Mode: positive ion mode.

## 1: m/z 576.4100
57.0701	49	C4H9+
89.0595	100	C4H9O2+
133.0857	62	C6H13O3+
233.1896	27	C16H25O+
What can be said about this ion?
Best ion formula, uncertain: C30H58NO9+. This spectrum alone may not be enough to confirm it. Confidence 0.68. Collision energy 27.5.
Ranked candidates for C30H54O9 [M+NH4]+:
CCCCCCCCc1ccc(OCCOCCOCCOCCOCCOCCOCCOCCO)cc1: 0.06
Anapoe-X-114, CC(C)(C)CC(C)(C)c1ccc(OCCOCCOCCOCCOCCOCCOCCOCCO)cc1: 0.05
other: 0.89

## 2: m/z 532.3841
57.0700	34	C4H9+
89.0596	100
121.0644	21	C8H9O+
133.0856	54
277.2165	20	C18H29O2+
What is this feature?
Best ion formula, uncertain: C28H54NO8+. Confidence 0.55. Collision energy 27.5.
Ranked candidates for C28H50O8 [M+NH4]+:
CC(C)(C)CC(C)(C)c1ccc(OCCOCCOCCOCCOCCOCCOCCO)cc1: 0.11
other: 0.89

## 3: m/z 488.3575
57.0701	40	C4H9+ from *C(C)(C)C
89.0595	100
121.0646	43	C8H9O+
133.0856	54
165.0908	38	C10H13O2+
233.1905	21	C16H25O+ from *CCOc1ccc(C(C)(C)CC(C)(C)C)cc1
277.2155	31
359.2050	54	C18H31O7+ from *c1ccc(OCCOCCOCCOCCOCCOCCO)cc1
471.3287	17
What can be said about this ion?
Likely CC(C)(C)CC(C)(C)c1ccc(OCCOCCOCCOCCOCCOCCO)cc1 (C26H46O7, [M+NH4]+). Class: Benzene and substituted derivatives. Confidence 0.77. Collision energy 27.5.
Ranked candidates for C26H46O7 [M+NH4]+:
CC(C)(C)CC(C)(C)c1ccc(OCCOCCOCCOCCOCCOCCO)cc1: 0.77
other: 0.23

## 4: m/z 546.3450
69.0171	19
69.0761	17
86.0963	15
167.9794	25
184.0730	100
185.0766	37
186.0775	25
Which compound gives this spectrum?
Best ion formula, uncertain: C28H51NO7P+. The selected precursor is its M+2 isotope peak. Collision energy 27.5.

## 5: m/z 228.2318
88.0755	5	C4H10NO+
90.9763	2
95.0853	2	C7H11+
109.1010	2	C8H13+
175.1478	2
228.2318	100	C14H30NO+ (precursor)
Annotation?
[M+H]+ of C14H29NO; a weak lead is Tetradecanamide, CCCCCCCCCCCCCC(N)=O or something close to it. Confidence 0.58. Collision energy 27.5.
Ranked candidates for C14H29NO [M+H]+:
Tetradecanamide, CCCCCCCCCCCCCC(N)=O: 0.58
N-dodecylacetamide, CCCCCCCCCCCCNC(C)=O: 0.05
other: 0.37

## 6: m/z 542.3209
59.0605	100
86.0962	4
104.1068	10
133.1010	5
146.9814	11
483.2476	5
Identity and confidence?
Composition C26H50NNaO7P+; not identified further. Another ion of the same compound would help confirm this. Some main peaks are unassigned, so the spectrum may be mixed. Collision energy 27.5.

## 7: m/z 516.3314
111.0801	10	C7H11O+
133.1009	100	C10H13+
149.0959	19	C10H13O+
153.0907	12	C9H13O2+
171.1014	17	C9H15O3+
189.1119	14	C9H17O4+
Annotation?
Best ion formula, uncertain: C30H46NO6+. A better scan would help confirm this. Confidence 0.75. Collision energy 27.5.

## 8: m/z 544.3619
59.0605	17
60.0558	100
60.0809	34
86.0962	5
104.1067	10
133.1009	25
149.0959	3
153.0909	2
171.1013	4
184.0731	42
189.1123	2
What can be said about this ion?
Fragments with one fitting formula: 133.1009 C10H13+, 104.1067 C5H14NO+, 60.0809 C3H10N+, 59.0605 C2H7N2+. Collision energy 27.5.

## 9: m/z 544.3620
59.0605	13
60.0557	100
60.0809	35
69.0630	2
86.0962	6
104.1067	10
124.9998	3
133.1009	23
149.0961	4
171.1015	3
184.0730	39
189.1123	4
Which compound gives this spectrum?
Fragments with one fitting formula: 133.1009 C10H13+, 104.1067 C5H14NO+, 86.0962 C5H12N+, 60.0809 C3H10N+, 59.0605 C2H7N2+. Collision energy 27.5.

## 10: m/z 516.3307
57.0699	4	C4H9+
69.0332	3
69.0697	4	C5H9+
79.0540	3
85.0283	2
85.0647	7	C5H9O+
91.0538	7	C7H7+
93.0696	3
95.0848	3
99.0802	2
109.0644	4	C7H9O+
111.0800	7	C7H11O+
125.0958	3
127.0752	5	C7H11O2+
133.1008	100	C10H13+
134.1038	2
147.0797	3
149.0960	22	C10H13O+
153.0906	11	C9H13O2+
171.1012	18	C9H15O3+
189.1119	18	C9H17O4+
337.1994	2
What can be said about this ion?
Likely formula C30H42O6 ([M+NH4]+, ion C30H46NO6+). Confidence 0.74. Collision energy 27.5.

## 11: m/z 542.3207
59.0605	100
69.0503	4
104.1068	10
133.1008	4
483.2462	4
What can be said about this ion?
Fragments with one fitting formula: 104.1068 C5H14NO+, 59.0605 C2H7N2+. Collision energy 27.5.

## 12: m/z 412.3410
60.0558	100
85.0283	56	C4H5O2+
99.0439	53	C5H7O2+
412.3401	49	C24H46NO4+ (precursor)
What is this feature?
Best ion formula, uncertain: C24H46NO4+. Confidence 0.53. Collision energy 27.5.

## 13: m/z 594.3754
60.0809	3
86.0962	12	C5H12N+
124.9996	5	C2H6O4P+
184.0730	100
185.0762	3
373.2101	3
Annotation?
Probably PC 21:1;O, C29H57NO9P, as [M]+. Confidence 0.84. Collision energy 27.5.

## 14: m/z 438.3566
89.0596	100
99.0438	91	C5H7O2+
133.0857	68
239.1476	71
Best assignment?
Best ion formula, uncertain: C26H48NO4+. Confidence 0.51. Collision energy 27.5.

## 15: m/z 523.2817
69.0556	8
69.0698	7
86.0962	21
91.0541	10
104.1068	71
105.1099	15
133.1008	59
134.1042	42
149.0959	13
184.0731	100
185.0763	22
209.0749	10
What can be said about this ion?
Fragments with one fitting formula: 149.0959 C10H13O+, 133.1008 C10H13+, 104.1068 C5H14NO+, 91.0541 C7H7+, 86.0962 C5H12N+, 69.0698 C5H9+. Often a marker: 104.1068 (choline); isomers are possible. Collision energy 27.5.

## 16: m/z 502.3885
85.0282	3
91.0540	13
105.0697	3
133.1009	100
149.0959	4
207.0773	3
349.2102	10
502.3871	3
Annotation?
Tentative formulas, best first: C31H52NO4+ 0.74. Assuming C31H52NO4+: assigned ions: 133.1009 C10H13+, 91.0540 C7H7+. Collision energy 27.5.

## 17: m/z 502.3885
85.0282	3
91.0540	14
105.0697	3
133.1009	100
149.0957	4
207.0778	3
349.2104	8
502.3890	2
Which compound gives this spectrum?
Tentative formulas, best first: C31H52NO4+ 0.83. Assuming C31H52NO4+: main product ions: 149.0957 C10H13O+, 133.1009 C10H13+, 91.0540 C7H7+. Collision energy 27.5.

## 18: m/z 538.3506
69.0249	5
86.0963	12	C5H12N+
184.0731	100
299.0607	5
301.0588	6
Best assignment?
Composition C26H53NO8P+; not identified further. Class: Glycerophospholipids. A better scan would help confirm this. Confidence 0.94. Collision energy 27.5.

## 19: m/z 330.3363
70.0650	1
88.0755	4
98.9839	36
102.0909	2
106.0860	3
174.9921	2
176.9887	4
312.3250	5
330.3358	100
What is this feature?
Likely formula C20H40O2 ([M+NH4]+, ion C20H44NO2+). Collision energy 27.5.
